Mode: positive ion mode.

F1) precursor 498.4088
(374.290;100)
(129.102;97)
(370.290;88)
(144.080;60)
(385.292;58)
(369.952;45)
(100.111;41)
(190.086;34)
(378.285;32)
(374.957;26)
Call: Small ions: 100.111 C6H14N+. Elutes at 6.0 min.

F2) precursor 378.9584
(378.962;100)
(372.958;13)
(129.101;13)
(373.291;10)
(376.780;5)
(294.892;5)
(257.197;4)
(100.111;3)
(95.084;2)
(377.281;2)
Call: Small ions: 100.111 C6H14N+. Elutes at 6.2 min.

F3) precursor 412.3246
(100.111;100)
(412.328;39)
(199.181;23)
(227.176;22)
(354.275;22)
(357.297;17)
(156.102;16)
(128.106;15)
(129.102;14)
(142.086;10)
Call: Small ions: 100.111 C6H14N+. Elutes at 6.2 min.

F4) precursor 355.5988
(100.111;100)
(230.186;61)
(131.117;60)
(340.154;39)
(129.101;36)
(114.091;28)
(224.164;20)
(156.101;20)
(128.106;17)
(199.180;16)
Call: Small ions: 100.111 C6H14N+. Elutes at 6.2 min.

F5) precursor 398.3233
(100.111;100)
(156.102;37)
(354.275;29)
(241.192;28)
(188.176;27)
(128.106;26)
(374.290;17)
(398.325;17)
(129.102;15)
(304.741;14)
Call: Ranked ion formulas (unconfirmed): C23H44NO4+ 0.27. Small ions: 100.111 C6H14N+. Elutes at 6.3 min.

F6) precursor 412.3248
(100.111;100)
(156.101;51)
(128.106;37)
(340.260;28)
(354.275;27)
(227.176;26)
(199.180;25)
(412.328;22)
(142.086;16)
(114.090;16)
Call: Small ions: 100.111 C6H14N+. Elutes at 6.4 min.

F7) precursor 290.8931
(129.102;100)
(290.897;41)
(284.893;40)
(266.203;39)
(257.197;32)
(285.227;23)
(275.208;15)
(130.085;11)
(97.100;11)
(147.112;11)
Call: Unassigned. Elutes at 6.6 min.

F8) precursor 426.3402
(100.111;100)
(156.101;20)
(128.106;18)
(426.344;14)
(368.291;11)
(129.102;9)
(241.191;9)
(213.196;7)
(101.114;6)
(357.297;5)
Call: Small ions: 100.111 C6H14N+. Elutes at 6.6 min.

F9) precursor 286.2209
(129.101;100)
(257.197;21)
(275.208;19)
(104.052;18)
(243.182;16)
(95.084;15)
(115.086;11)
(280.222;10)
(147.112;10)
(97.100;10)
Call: Small ions: 115.086 C5H11N2O+, 97.100 C7H13+. Elutes at 6.7 min.

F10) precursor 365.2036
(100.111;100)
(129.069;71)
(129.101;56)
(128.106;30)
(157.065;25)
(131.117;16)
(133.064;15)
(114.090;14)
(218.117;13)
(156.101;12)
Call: Ranked ion formulas (unconfirmed): C19H29N2O5+ 0.17. Small ions: 100.111 C6H14N+. Elutes at 6.7 min.

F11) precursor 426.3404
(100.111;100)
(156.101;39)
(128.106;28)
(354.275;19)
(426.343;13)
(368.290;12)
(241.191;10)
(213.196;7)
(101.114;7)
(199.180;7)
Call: Small ions: 100.111 C6H14N+. Elutes at 6.8 min.

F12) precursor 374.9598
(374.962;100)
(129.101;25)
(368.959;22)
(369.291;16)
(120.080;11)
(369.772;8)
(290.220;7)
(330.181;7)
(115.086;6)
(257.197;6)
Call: Small ions: 115.086 C5H11N2O+. Elutes at 6.8 min.

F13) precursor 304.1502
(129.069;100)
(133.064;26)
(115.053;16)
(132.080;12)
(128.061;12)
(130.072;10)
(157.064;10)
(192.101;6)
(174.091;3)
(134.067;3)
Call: Unknown. Elutes at 7.1 min.

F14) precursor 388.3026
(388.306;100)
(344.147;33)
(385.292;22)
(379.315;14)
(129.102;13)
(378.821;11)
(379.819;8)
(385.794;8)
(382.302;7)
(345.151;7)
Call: No confident match or formula. Elutes at 7.1 min.

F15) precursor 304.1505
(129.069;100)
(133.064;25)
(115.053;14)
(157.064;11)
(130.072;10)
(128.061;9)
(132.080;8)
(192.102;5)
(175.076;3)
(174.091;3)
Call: Unassigned. Elutes at 7.2 min.

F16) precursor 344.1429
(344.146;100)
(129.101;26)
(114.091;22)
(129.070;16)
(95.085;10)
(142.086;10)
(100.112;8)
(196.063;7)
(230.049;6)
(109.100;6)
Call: Ranked ion formulas (unconfirmed): C14H22N3O7+ 0.13. Small ions: 100.112 C6H14N+. Elutes at 7.3 min.

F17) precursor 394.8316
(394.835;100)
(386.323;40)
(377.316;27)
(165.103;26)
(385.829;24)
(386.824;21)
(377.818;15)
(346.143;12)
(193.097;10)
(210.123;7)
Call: No annotation. Elutes at 7.6 min.

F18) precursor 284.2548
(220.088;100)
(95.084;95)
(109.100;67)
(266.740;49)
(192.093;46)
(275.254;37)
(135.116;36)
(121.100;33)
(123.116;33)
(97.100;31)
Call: Small ions: 97.100 C7H13+. Elutes at 7.6 min.

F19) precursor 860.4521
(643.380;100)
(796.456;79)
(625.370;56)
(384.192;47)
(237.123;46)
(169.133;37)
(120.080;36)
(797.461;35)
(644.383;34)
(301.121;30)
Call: Likely formula C42H65N7O10S ([M+H]+, ion C42H66N7O10S+). Elutes at 7.8 min.

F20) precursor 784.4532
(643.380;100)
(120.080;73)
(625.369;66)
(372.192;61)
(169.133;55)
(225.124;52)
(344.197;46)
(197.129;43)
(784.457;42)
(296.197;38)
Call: Main product ions: 169.133 C9H17N2O+, 120.080 C8H10N+. Likely Xentrivalpeptide B, CC(=O)NC(C(=O)NC1C(=O)NC(Cc2ccccc2)C(=O)N2CCCC2C(=O)NC(C(C)C)C(=O)NC(C(C)C)C(=O)NC(C(C)C)C(=O)OC1C)C(C)C or a close isomer (C40H61N7O9, [M+H]+). Elutes at 8.3 min.
Structure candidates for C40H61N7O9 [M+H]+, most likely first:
Xentrivalpeptide B, CC(=O)NC(C(=O)NC1C(=O)NC(Cc2ccccc2)C(=O)N2CCCC2C(=O)NC(C(C)C)C(=O)NC(C(C)C)C(=O)NC(C(C)C)C(=O)OC1C)C(C)C 72%
something else 28%

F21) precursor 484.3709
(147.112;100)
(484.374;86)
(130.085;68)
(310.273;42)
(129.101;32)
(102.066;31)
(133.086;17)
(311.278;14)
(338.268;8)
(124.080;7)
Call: Likely formula C26H49N3O5 ([M+H]+, ion C26H50N3O5+). Elutes at 8.5 min.

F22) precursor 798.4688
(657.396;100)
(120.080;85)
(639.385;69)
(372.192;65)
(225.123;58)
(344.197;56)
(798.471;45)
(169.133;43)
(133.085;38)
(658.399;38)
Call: Tentatively Xentrivalpeptide C, CCC(=O)NC(C(=O)NC1C(=O)NC(Cc2ccccc2)C(=O)N2CCCC2C(=O)NC(C(C)C)C(=O)NC(C(C)C)C(=O)NC(C(C)C)C(=O)OC1C)C(C)C or a related isomer (C41H63N7O9, [M+H]+). A better scan would help confirm this. Elutes at 8.6 min.
Structure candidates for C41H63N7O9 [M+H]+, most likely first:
Xentrivalpeptide C, CCC(=O)NC(C(=O)NC1C(=O)NC(Cc2ccccc2)C(=O)N2CCCC2C(=O)NC(C(C)C)C(=O)NC(C(C)C)C(=O)NC(C(C)C)C(=O)OC1C)C(C)C 23%
something else 77%

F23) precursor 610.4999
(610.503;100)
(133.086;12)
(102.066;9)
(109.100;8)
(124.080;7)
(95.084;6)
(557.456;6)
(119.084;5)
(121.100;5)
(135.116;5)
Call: Assigned ions: 557.456 C36H61O4+, 119.084 C9H11+, 109.100 C8H13+, 95.084 C7H11+. Likely formula C36H64O6 ([M+NH4]+, ion C36H68NO6+). Elutes at 8.9 min.

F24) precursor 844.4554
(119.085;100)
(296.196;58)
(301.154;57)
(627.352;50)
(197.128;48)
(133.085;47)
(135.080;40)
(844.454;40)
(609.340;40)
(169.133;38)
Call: Tentative composition C45H62N7O9+. Elutes at 9.2 min.

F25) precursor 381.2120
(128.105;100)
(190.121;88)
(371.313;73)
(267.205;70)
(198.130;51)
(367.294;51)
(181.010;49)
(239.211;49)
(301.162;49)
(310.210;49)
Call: No confident match or formula. Elutes at 9.6 min.

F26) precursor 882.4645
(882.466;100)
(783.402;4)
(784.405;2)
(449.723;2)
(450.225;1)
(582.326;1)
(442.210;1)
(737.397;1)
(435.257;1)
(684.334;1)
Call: Tentatively xentrivalpeptide A, CC(C)C(NC(=O)Cc1ccccc1)C(=O)NC1C(=O)NC(Cc2ccccc2)C(=O)N2CCCC2C(=O)NC(C(C)C)C(=O)NC(C(C)C)C(=O)NC(C(C)C)C(=O)OC1C or a related isomer (C46H65N7O9, [M+Na]+). Class: Peptidomimetics. Another ion of the same compound would help confirm this. Elutes at 9.7 min.

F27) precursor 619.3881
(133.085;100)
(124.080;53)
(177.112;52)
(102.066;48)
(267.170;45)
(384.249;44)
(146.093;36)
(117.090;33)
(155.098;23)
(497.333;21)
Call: Tentative composition C28H59O14+. Elutes at 9.8 min.

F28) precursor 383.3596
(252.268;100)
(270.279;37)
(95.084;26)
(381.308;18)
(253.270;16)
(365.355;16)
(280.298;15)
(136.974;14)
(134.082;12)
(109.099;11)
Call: Ranked ion formulas (unconfirmed): C23H47N2O2+ 0.29. Elutes at 10.1 min.

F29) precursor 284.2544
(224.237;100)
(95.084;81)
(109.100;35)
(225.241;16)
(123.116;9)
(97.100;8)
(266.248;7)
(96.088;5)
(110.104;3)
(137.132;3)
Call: Tentative composition C17H34NO2+. A better scan would help confirm this. Elutes at 10.3 min.

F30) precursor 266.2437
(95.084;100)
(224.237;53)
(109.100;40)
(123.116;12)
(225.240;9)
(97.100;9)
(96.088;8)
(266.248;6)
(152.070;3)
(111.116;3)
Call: Ranked ion formulas (unconfirmed): C17H32NO+ 0.35. Small ions: 97.100 C7H13+. Elutes at 10.3 min.

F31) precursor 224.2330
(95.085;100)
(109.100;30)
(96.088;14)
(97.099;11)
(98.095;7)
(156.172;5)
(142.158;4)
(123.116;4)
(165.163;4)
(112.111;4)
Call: Tentative composition C15H30N+. Elutes at 10.3 min.

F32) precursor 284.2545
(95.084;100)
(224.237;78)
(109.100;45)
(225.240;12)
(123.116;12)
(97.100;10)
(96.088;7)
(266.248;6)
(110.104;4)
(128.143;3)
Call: Ranked ion formulas (unconfirmed): C17H34NO2+ 0.36. Small ions: 97.100 C7H13+. Elutes at 10.6 min.

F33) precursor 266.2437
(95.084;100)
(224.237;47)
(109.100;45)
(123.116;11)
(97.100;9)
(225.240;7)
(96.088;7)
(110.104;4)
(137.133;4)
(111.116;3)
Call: Tentative composition C17H32NO+. A better scan would help confirm this. Elutes at 10.6 min.

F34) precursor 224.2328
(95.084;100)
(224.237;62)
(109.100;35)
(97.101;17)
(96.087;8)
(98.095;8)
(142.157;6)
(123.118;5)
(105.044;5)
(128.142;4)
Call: Tentative composition C15H30N+. Elutes at 10.6 min.

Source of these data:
Species: Photorhabdus or Xenorhabdus
MS platform: impact
Preparation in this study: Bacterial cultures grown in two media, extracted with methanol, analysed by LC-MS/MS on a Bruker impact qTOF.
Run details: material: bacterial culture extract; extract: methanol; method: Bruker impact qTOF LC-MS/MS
Title: PhotoXeno Thai screen
Keywords: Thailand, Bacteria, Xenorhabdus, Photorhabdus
